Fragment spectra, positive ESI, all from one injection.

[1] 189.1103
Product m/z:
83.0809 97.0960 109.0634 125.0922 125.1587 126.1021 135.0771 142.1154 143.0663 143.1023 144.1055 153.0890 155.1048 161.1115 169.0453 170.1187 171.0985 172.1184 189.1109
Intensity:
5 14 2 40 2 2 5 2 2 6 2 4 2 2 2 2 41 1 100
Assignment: Mass differences fit H2O to 171.0985, 3 H2O to 135.0771. The ion is C9H17O4+. This scan alone may not settle the call. RT = 169 s

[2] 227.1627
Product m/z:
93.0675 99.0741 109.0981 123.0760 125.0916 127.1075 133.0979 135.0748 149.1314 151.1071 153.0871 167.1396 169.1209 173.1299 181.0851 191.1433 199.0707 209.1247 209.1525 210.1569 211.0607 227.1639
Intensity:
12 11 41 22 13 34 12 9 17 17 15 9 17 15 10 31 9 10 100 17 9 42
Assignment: Mass differences fit H2O to 209.1525, 3 H2O to 173.1299. Ion C13H23O3+, likely [M+H]+ of C13H22O3; structure open. RT = 165 s

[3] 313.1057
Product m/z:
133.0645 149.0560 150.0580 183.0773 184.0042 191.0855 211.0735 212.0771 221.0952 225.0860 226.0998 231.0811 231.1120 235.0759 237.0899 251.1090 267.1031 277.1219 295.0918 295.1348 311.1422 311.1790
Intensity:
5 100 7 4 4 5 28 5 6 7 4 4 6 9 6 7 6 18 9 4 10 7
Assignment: Ion C18H17O5+, likely [M+H]+ of C18H16O5; structure open. Much of the strong signal is not assigned to this ion. RT = 158 s

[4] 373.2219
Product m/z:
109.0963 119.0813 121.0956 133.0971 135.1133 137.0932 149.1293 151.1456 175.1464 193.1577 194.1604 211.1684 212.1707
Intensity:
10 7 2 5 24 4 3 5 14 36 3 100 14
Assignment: Mass differences fit C6H10O5 to 211.1684, C6H12O6 to 193.1577. Ion C19H33O7+, likely [M+H]+ of C19H32O7; structure open. This scan alone may not settle the call. RT = 167 s

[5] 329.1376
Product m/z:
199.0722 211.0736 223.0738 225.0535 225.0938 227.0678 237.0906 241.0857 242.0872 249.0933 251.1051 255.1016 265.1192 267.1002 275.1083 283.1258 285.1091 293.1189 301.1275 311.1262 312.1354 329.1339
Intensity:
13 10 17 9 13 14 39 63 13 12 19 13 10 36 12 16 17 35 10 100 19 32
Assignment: Mass differences fit H2O to 311.1262. Ion C19H21O5+, likely [M+H]+ of C19H20O5; structure open. RT = 164 s

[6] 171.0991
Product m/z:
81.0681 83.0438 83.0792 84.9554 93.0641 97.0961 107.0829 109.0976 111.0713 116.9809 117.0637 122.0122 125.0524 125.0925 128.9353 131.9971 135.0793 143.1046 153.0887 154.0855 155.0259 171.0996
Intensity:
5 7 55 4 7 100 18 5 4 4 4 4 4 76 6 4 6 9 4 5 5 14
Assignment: Mass differences fit CH2O2 to 125.0925, CH2O2 + H2O to 107.0829. No confident formula. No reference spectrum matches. RT = 169 s

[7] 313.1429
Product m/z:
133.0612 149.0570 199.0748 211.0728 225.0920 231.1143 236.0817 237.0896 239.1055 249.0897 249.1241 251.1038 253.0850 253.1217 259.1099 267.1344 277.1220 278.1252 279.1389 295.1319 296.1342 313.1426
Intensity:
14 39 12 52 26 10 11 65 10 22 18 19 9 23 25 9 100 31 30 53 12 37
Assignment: Mass differences fit H2O to 295.1319, 2 H2O to 277.1220, 3 H2O to 259.1099, C2H4O2 to 253.1217. Best ion formula, uncertain: C19H21O4+. This scan alone may not settle the call. RT = 160 s

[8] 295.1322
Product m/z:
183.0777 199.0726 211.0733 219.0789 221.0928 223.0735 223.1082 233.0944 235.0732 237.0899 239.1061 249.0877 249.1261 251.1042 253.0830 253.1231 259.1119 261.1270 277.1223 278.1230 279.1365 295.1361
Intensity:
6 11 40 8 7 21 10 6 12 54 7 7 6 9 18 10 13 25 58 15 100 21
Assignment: Mass differences fit H2O to 277.1223, 2 H2O to 259.1119, C3H6 to 253.0830. Ion C19H19O3+, likely [M+H]+ of C19H18O3; structure open. RT = 173 s.
Structure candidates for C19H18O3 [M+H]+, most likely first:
- 0.06 O=C1C=CCCc2ccc(O)c(c2)-c2cc(ccc2O)CC1
- 0.05 O=C1C=CCCCc2ccc(O)c(c2)-c2cc(ccc2O)C1
- 0.89 none of these

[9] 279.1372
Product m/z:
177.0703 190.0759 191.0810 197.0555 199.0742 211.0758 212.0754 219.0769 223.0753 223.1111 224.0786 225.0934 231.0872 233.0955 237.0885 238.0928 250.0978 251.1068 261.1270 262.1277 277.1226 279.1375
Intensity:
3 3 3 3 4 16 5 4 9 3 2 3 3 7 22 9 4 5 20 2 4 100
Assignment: Mass differences fit H2O to 261.1270, C3H6 to 237.0885, C4H8 to 223.0753, C5H8 to 211.0758. Best ion formula, uncertain: C19H19O2+. May be an in-source fragment. RT = 172 s

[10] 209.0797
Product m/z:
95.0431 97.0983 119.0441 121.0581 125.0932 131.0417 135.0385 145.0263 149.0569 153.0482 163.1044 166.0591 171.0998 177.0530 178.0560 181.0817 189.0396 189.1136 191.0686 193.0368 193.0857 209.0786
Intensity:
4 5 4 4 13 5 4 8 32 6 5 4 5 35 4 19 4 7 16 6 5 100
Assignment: Mass differences fit H2O to 191.0686, CH4O to 177.0530, C2H4O2 to 149.0569. Best ion formula, uncertain: C11H13O4+. RT = 169 s

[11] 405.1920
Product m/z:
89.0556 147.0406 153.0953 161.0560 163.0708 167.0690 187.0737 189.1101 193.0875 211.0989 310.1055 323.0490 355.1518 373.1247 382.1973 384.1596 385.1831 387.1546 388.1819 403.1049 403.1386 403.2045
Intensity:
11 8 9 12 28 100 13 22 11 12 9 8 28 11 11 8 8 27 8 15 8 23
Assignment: Ion C22H29O7+, likely [M+H]+ of C22H28O7; structure open. This scan alone may not settle the call. RT = 168 s.
Structure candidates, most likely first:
- 0.06 5,5'-Dimethoxysecoisolariciresinol, COc1cc(CC(CO)C(CO)Cc2cc(OC)c(O)c(OC)c2)cc(OC)c1O as [M+H-H2O]+
- 0.06 COc1cc(CC2COCC2Cc2cc(OC)c(O)c(OC)c2)cc(OC)c1O as [M+H]+ (in silico)
- 0.04 COc1cc(CCC(=O)CC(O)CCc2cc(OC)c(O)c(OC)c2)ccc1O as [M+H]+
- 0.03 COc1cc(CCC2CC(O)CC(c3cc(OC)c(O)c(OC)c3)O2)ccc1O as [M+H]+
- 0.81 none of these

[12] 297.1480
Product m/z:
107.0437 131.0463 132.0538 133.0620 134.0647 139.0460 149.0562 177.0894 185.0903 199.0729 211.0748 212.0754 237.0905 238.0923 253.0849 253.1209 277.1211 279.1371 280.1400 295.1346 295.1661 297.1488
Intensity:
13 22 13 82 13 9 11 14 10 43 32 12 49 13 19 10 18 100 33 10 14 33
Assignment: Mass differences fit H2O to 279.1371. Ion C19H21O3+, likely [M+H]+ of C19H20O3; structure open. RT = 160 s

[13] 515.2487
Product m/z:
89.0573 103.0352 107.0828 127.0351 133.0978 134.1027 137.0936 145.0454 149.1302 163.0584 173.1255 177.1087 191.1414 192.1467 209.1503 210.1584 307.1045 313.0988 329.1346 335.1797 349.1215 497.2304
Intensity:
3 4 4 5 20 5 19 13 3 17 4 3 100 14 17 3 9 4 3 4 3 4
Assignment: Mass differences fit C12H20O10 to 191.1414. The ion is C25H39O11+. This scan alone may not settle the call. RT = 174 s

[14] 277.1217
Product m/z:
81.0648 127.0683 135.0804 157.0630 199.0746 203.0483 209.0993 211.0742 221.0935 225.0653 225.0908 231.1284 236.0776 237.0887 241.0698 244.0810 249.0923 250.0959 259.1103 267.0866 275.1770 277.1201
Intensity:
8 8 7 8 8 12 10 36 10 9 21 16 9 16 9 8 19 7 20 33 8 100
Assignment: Mass differences fit H2O to 259.1103, C6H6 to 199.0746. No confident formula. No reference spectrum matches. RT = 161 s

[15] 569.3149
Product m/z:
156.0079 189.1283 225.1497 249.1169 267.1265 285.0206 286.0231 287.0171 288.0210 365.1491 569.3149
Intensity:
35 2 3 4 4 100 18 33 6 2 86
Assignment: Likely dodecaethylene glycol, OCCOCCOCCOCCOCCOCCOCCOCCOCCOCCOCCOCCO (C24H50O13, [M+Na]+). This ion alone may not settle the call. RT = 157 s

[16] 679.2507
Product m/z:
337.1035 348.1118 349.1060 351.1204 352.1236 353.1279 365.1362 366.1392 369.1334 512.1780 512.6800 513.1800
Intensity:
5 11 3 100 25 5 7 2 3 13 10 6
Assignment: Best ion formula, uncertain: C38H40NaO10+. This ion alone may not settle the call. RT = 170 s

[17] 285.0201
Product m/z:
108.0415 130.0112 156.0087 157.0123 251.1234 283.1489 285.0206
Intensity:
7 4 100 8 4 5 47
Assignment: Likely Sulfachloropyridazine, Nc1ccc(S(=O)(=O)Nc2ccc(Cl)nn2)cc1 (C10H9ClN4O2S, [M+H]+). RT = 156 s.
Structure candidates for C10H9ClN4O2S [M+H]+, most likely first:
- 0.89 Sulfachloropyridazine, Nc1ccc(S(=O)(=O)Nc2ccc(Cl)nn2)cc1
- 0.04 Sulfaclozine, Nc1ccc(S(=O)(=O)Nc2cncc(Cl)n2)cc1
- 0.07 none of these

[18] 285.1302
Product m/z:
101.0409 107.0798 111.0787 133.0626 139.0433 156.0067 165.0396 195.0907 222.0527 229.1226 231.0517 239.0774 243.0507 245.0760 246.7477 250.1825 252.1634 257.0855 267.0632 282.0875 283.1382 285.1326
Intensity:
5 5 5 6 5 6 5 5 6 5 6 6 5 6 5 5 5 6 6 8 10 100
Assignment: The ion is C12H22NaO6+. This ion alone may not settle the call. RT = 164 s

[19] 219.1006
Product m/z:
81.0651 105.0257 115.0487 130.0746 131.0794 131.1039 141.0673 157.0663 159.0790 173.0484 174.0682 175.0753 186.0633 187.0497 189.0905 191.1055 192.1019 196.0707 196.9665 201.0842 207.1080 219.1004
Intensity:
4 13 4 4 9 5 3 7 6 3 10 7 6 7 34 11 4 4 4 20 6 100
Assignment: Mass differences fit CO to 191.1055, CH2O to 189.0905, C2H4O2 to 159.0790. The ion is C13H15O3+. This scan alone may not settle the call. RT = 164 s

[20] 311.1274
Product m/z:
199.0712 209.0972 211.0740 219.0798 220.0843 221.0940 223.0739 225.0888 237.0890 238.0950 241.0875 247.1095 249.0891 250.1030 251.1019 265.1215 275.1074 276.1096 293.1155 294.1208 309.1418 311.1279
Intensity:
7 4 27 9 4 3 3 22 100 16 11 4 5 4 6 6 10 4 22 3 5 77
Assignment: Mass differences fit H2O to 293.1155. Ion C19H19O4+, likely [M+H]+ of C19H18O4; structure open. RT = 165 s.
Structure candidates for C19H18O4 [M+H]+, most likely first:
- 0.17 O=C1CCc2ccc(O)c(c2)-c2cc(ccc2O)CCC2OC12
- 0.07 O=C1C=CCCc2ccc(O)c(c2)-c2cc(ccc2O)CC1O
- 0.05 O=C1Cc2ccc(O)c(c2)-c2cc(ccc2O)CCCC2OC12
- 0.03 O=C1C=CC(O)Cc2ccc(O)c(c2)-c2cc(ccc2O)CC1
- 0.68 none of these

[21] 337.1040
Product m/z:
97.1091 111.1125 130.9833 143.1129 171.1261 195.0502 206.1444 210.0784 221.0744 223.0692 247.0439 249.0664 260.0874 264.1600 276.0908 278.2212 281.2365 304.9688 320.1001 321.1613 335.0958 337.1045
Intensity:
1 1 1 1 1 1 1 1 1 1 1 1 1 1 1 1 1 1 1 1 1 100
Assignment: Best ion formula, uncertain: C18H18NaO5+. This ion alone may not settle the call. RT = 174 s

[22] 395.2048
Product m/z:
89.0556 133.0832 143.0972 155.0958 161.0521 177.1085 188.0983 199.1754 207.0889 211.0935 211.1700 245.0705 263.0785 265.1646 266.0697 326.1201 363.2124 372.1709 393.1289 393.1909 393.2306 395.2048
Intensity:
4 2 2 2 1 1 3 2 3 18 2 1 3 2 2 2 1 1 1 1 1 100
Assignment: Ion C19H32NaO7+, likely [M+Na]+ of C19H32O7; structure open. This ion alone may not settle the call. RT = 168 s

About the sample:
Organism: Homo sapiens
Acquired on: maXis
Study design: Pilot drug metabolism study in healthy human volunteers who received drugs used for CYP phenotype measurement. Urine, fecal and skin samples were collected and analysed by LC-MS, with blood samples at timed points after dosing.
Clinical group: healthy
Material: skin
Title: DrugMetabolism
